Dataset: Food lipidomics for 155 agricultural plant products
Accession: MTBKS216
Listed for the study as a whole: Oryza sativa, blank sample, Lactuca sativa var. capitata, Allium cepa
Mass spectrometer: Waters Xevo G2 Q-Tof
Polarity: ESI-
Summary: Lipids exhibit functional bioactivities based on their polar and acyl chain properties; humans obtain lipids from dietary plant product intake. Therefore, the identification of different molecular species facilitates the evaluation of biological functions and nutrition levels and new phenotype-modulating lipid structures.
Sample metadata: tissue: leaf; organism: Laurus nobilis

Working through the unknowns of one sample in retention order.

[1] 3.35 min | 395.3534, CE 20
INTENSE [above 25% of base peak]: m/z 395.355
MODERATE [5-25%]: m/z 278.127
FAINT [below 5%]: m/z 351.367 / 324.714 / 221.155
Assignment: Tentative composition C25H47O3-. This scan alone may not settle the call.

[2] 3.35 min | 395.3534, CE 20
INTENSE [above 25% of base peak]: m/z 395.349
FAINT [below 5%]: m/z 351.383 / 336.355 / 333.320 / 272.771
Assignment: Tentative composition C25H47O3-. This scan alone may not settle the call.

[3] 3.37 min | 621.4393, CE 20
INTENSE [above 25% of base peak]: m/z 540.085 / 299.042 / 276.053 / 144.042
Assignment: Tentative composition C36H61O8-. This scan alone may not settle the call. Much of the strong signal is not assigned to this ion.

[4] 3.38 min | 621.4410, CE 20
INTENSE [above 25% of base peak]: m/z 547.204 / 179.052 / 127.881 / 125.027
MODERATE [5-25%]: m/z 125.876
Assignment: Tentative composition C36H61O8-. This scan alone may not settle the call. Much of the strong signal is not assigned to this ion.

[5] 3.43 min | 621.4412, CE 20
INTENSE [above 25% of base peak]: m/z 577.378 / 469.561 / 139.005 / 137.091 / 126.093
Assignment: Tentative composition C36H61O8-. This scan alone may not settle the call. (p = 0.90).
Fragment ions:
  577.378 C33H53O8- (C3H8 lost)
Possible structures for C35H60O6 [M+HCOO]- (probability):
  0.31 Daucosterol, CCC(CCC(C)C1CCC2C3CC=C4CC(OC5OC(CO)C(O)C(O)C5O)CCC4(C)C3CCC12C)C(C)C
  0.11 Schottenol glucoside, CCC(CCC(C)C1CCC2C3=CCC4CC(OC5OC(CO)C(O)C(O)C5O)CCC4(C)C3CCC21C)C(C)C
  0.07 CC(C)C(C)CCC(C)C1CCC2C3=CCC4C(C)C(OC5OC(CO)C(O)C(O)C5O)CCC4(C)C3CCC21C
  0.51 other

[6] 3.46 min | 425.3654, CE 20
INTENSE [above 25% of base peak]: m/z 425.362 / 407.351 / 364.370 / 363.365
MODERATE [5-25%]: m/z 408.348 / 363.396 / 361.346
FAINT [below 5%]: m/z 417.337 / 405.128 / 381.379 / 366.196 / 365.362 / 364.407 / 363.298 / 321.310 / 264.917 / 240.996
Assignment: Ion C26H49O4-, likely [M-H]- of C26H50O4; structure open. Likely class: Fatty Acyls. (p = 0.95).
Fragment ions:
  361.346 C25H45O- (CH2O2 + H2O lost)
  363.365 C25H47O- (CH2O3 lost)
  407.351 C26H47O3- (H2O lost)
  425.362 precursor
Possible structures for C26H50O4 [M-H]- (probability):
  0.30 Hexacosanedioate, O=C(O)CCCCCCCCCCCCCCCCCCCCCCCCC(=O)O
  0.03 2,2-bis(6-methylheptyl)decanedioic acid, CC(C)CCCCCC(CCCCCCCC(=O)O)(CCCCCC(C)C)C(=O)O
  0.67 other

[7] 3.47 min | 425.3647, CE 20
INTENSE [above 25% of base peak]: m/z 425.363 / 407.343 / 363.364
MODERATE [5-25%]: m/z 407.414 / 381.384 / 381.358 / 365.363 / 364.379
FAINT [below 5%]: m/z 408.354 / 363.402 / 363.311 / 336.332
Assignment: Ion C26H49O4-, likely [M-H]- of C26H50O4; structure open. Likely class: Fatty Acyls. This scan alone may not settle the call. (p = 0.92).
Fragment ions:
  363.364 C25H47O- (CH2O3 lost)
  425.363 precursor
Possible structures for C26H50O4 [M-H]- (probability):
  0.27 Hexacosanedioate, O=C(O)CCCCCCCCCCCCCCCCCCCCCCCCC(=O)O
  0.03 2,2-bis(6-methylheptyl)decanedioic acid, CC(C)CCCCCC(CCCCCCCC(=O)O)(CCCCCC(C)C)C(=O)O
  0.70 other

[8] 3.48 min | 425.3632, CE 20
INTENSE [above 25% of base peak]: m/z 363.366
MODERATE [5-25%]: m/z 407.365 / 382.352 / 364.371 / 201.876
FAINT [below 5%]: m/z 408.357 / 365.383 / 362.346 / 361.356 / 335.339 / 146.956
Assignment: Ion C26H49O4-, likely [M-H]- of C26H50O4; structure open. This scan alone may not settle the call. (p = 0.92).
Fragment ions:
  363.366 C25H47O- (CH2O3 lost)
Possible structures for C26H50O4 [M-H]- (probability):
  0.27 Hexacosanedioate, O=C(O)CCCCCCCCCCCCCCCCCCCCCCCCC(=O)O
  0.03 2,2-bis(6-methylheptyl)decanedioic acid, CC(C)CCCCCC(CCCCCCCC(=O)O)(CCCCCC(C)C)C(=O)O
  0.70 other

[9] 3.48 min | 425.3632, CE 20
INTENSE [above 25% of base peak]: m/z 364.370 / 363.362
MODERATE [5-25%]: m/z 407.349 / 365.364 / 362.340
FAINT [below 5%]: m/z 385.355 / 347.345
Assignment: Ion C26H49O4-, likely [M-H]- of C26H50O4; structure open. Likely class: Fatty Acyls. (p = 0.93).
Fragment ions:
  363.362 C25H47O- (CH2O3 lost)
  407.349 C26H47O3- (H2O lost)
Possible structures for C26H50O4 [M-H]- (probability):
  0.30 Hexacosanedioate, O=C(O)CCCCCCCCCCCCCCCCCCCCCCCCC(=O)O
  0.03 2,2-bis(6-methylheptyl)decanedioic acid, CC(C)CCCCCC(CCCCCCCC(=O)O)(CCCCCC(C)C)C(=O)O
  0.67 other

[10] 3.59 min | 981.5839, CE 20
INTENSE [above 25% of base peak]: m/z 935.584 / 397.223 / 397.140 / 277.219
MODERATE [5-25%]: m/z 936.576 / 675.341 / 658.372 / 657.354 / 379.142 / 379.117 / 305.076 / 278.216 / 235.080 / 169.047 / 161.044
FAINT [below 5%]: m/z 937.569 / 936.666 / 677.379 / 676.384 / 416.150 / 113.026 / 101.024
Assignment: Tentative composition C49H91O15P2-. (p = 0.74).
Fragment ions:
  101.024 C4H5O3-
  161.044 C6H9O5-
  277.219 C18H29O2-

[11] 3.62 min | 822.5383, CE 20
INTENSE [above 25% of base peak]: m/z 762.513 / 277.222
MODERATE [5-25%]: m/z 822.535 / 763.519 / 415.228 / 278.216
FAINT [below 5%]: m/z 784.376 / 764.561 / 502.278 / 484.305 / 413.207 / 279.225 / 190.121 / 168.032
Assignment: Ion formula C45H77NO10P-; adduct and structure open. Much of the strong signal is not assigned to this ion.

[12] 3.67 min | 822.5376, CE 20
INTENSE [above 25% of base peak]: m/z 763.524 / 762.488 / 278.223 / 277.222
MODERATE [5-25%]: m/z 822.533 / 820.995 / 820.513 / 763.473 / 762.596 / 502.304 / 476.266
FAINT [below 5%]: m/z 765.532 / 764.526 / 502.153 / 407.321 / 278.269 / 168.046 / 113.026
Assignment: Tentative composition C45H77NO10P-. This scan alone may not settle the call.

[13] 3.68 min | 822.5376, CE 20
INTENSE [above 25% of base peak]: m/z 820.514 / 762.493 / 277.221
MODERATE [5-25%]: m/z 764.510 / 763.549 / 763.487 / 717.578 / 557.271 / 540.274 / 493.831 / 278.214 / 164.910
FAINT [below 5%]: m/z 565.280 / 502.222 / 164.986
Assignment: Tentative composition C45H77NO10P-. This scan alone may not settle the call.

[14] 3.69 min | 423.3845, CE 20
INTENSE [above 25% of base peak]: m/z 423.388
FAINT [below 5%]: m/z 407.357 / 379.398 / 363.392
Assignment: Tentative composition C27H51O3-. (p = 0.68).
Fragment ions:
  379.398 C26H51O- (CO2 lost)
  407.357 C26H47O3- (CH4 lost)
  423.388 precursor
Possible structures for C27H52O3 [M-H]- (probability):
  0.09 2-(2-methylpropyl)-8-oxotricosanoic acid, CCCCCCCCCCCCCCCC(=O)CCCCCC(CC(C)C)C(=O)O
  0.03 18-methyl-2-(5-methylhexyl)-3-oxononadecanoic acid, CC(C)CCCCCCCCCCCCCCC(=O)C(CCCCC(C)C)C(=O)O
  0.88 other

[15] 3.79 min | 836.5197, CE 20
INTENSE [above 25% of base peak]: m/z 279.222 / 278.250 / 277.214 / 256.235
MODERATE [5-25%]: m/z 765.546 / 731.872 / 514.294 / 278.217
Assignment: Tentative composition C43H80ClNO10P-. This ion alone may not settle the call. (p = 0.52).
Fragment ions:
  278.250 C18H32NO-

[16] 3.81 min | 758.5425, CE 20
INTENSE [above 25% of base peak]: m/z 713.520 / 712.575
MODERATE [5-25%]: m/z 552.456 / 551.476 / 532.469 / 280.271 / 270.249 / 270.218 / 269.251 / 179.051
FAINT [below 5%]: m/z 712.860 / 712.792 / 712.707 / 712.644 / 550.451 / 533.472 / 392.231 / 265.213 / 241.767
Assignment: Tentative composition C41H76NO11-. This scan alone may not settle the call. Much of the strong signal is not assigned to this ion.

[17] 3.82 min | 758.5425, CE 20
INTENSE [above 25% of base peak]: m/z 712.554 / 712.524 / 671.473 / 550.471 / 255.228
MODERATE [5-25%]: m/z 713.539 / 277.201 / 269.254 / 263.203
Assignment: Ion formula C41H76NO11-; adduct and structure open. This scan alone may not settle the call.

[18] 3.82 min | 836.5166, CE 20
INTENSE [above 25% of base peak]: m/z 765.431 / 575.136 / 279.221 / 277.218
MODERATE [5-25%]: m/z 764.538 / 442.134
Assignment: Tentative composition C43H80ClNO10P-. This ion alone may not settle the call. (p = 0.57).
Fragment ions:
  277.218 C18H29O2-

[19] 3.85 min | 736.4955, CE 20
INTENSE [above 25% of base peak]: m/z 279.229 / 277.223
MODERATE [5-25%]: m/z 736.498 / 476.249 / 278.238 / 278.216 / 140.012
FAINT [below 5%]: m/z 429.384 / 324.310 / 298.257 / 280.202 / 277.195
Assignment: Ion formula C41H71NO8P-; adduct and structure open. (p = 1.00).
Fragment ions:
  140.012 C2H7NO4P-
  736.498 precursor

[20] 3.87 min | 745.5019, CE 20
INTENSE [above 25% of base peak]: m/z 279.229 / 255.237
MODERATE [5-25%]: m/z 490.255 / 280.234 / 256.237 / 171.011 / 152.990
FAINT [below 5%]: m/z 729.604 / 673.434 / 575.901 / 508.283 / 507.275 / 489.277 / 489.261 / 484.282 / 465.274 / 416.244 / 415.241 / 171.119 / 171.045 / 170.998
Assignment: Ion formula C40H74O10P-; adduct and structure open. This scan alone may not settle the call. Much of the strong signal is not assigned to this ion.

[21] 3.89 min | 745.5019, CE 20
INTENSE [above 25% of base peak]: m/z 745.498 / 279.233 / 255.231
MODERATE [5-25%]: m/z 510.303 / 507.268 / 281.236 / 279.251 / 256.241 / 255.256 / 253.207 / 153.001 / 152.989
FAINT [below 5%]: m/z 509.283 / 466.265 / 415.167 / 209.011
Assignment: Ion C40H74O10P-, likely [M-H]- of C40H75O10P; structure open. Likely class: Glycerophospholipids. (p = 0.88).
Fragment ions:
  209.011 C9H5O6-
  255.231 C16H31O2-
  279.233 C18H31O2-
  507.268 C24H44O9P-
  509.283 C24H46O9P-
  745.498 precursor

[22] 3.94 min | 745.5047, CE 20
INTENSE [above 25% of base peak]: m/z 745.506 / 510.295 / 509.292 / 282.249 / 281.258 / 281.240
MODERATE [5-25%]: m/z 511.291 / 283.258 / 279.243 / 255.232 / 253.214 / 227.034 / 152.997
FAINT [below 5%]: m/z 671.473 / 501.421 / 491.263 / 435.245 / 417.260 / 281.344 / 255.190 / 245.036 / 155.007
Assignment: Ion C40H74O10P-, likely [M-H]- of C40H75O10P; structure open. Likely class: Glycerophospholipids. (p = 0.83).
Fragment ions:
  152.997 C3H6O5P-
  255.232 C16H31O2-
  509.292 C24H46O9P-
  745.506 precursor
